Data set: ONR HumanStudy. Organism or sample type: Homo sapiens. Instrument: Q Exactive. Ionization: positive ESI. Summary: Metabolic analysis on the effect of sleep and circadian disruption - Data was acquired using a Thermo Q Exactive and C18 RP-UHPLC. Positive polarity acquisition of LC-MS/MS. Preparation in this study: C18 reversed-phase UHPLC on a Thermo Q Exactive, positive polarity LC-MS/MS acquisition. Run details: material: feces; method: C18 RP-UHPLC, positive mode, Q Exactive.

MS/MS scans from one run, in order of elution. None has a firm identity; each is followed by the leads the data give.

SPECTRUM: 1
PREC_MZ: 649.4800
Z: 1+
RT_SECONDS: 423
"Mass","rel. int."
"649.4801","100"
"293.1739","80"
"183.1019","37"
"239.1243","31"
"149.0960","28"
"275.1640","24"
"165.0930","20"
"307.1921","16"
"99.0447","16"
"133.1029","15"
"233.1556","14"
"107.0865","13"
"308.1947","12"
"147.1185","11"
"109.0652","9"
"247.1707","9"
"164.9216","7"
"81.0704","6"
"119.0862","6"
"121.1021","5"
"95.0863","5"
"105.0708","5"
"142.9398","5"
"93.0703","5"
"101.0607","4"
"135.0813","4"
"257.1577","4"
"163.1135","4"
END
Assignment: Fragments with one fitting formula: 135.0813 C9H11O+, 119.0862 C9H11+, 107.0865 C8H11+, 105.0708 C8H9+, 101.0607 C5H9O2+, 95.0863 C7H11+, 93.0703 C7H9+, 81.0704 C6H9+.

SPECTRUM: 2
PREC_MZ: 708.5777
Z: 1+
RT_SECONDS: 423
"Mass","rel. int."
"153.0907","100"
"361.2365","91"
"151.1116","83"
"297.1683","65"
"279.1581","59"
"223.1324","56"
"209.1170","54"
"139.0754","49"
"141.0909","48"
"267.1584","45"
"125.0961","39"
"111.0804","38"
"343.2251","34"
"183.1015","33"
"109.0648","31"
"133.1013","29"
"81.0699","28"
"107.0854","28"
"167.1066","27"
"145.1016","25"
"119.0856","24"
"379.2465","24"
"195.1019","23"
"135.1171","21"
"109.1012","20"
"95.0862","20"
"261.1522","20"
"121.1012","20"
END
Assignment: Ranked ion formulas (unconfirmed): C42H78NO7+ 0.50. If right, neutral C42H77NO7, [M+H]+. If C42H78NO7+: fragments: 379.2465 C22H35O5+, 361.2365 C22H33O4+, 343.2251 C22H31O3+, 297.1683 C16H25O5+, 279.1581 C16H23O4+, 267.1584 C15H23O4+, 223.1324 C13H19O3+, 209.1170 C12H17O3+, 195.1019 C11H15O3+, 183.1015 C10H15O3+, 167.1066 C10H15O2+, 153.0907 C9H13O2+, 151.1116 C10H15O+, 145.1016 C11H13+, 141.0909 C8H13O2+, 139.0754 C8H11O2+, 135.1171 C10H15+, 133.1013 C10H13+, 119.0856 C9H11+, 111.0804 C7H11O+, 109.1012 C8H13+, 109.0648 C7H9O+, 107.0854 C8H11+, 95.0862 C7H11+, 81.0699 C6H9+.

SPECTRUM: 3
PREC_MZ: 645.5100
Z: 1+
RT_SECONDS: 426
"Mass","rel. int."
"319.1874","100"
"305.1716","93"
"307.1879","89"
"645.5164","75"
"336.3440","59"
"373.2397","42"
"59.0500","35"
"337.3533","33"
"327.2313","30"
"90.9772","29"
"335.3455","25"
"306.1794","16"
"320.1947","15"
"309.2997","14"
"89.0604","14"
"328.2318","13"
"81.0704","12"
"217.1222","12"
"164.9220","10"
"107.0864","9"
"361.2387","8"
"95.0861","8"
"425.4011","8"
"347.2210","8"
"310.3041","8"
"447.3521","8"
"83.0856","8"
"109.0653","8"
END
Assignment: Fragments with one fitting formula: 107.0864 C8H11+, 95.0861 C7H11+, 89.0604 C4H9O2+, 83.0856 C6H11+, 81.0704 C6H9+, 59.0500 C3H7O+.

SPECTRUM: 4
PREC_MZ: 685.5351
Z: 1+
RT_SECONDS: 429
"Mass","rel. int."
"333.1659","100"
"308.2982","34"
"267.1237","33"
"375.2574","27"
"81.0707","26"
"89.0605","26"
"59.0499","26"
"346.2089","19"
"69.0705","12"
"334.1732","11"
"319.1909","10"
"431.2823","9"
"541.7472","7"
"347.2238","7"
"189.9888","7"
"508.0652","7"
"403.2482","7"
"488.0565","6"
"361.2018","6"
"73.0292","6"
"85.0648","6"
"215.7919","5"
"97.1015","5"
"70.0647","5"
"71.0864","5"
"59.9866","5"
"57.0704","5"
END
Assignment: Fragments with one fitting formula: 97.1015 C7H13+, 89.0605 C4H9O2+, 81.0707 C6H9+, 73.0292 C3H5O2+, 71.0864 C5H11+, 70.0647 C4H8N+, 69.0705 C5H9+, 59.0499 C3H7O+. Often a marker: 89.0605 (polyethylene glycol unit); isomers are possible.

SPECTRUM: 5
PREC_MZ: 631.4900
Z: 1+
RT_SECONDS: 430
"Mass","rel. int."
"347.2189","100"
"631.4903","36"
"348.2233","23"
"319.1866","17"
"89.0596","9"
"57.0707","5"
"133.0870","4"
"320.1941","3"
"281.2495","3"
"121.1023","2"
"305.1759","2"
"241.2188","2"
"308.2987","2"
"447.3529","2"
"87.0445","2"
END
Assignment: Fragments with one fitting formula: 89.0596 C4H9O2+. Ranked ion formulas (unconfirmed): C34H67N2O8+ 0.09.

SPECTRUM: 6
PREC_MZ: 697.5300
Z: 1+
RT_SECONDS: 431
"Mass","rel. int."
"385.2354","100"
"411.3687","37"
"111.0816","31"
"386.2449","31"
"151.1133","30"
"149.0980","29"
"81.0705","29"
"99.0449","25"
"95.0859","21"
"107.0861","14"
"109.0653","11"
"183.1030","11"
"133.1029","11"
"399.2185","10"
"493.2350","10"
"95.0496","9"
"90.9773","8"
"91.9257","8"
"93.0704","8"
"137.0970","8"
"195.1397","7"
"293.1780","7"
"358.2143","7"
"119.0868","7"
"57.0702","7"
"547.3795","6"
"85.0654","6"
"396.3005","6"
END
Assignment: Likely the lipid SM 32:1;O2 (C37H75N2O6P, [M+Na]+). This scan alone may not settle the call. Confidence 0.74.
Assigned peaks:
57.0702 C4H9+
81.0705 C6H9+
85.0654 C5H9O+
93.0704 C7H9+
95.0496 C6H7O+
95.0859 C7H11+
99.0449 C5H7O2+
107.0861 C8H11+
109.0653 C7H9O+
111.0816 C7H11O+
119.0868 C9H11+
137.0970 C9H13O+

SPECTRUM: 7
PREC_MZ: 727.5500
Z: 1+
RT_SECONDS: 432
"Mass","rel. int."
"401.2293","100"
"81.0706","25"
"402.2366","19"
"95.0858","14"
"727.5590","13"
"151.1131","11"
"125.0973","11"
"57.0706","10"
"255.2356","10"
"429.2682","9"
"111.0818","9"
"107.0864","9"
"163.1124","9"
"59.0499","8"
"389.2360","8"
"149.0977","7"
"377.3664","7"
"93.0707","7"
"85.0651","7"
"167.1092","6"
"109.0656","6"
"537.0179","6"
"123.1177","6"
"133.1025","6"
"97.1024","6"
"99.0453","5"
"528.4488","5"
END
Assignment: Fragments with one fitting formula: 163.1124 C11H15O+, 123.1177 C9H15+, 111.0818 C7H11O+, 109.0656 C7H9O+, 107.0864 C8H11+, 99.0453 C5H7O2+, 97.1024 C7H13+, 95.0858 C7H11+, 93.0707 C7H9+, 81.0706 C6H9+, 59.0499 C3H7O+, 57.0706 C4H9+.

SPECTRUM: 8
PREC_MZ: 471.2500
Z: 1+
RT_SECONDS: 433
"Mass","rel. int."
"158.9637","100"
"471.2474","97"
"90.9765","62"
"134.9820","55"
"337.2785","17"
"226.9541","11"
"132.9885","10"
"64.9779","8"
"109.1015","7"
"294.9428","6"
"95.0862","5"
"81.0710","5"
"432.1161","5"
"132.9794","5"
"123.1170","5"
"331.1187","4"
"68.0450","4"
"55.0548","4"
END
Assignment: Fragments with one fitting formula: 109.1015 C8H13+, 95.0862 C7H11+, 81.0710 C6H9+.
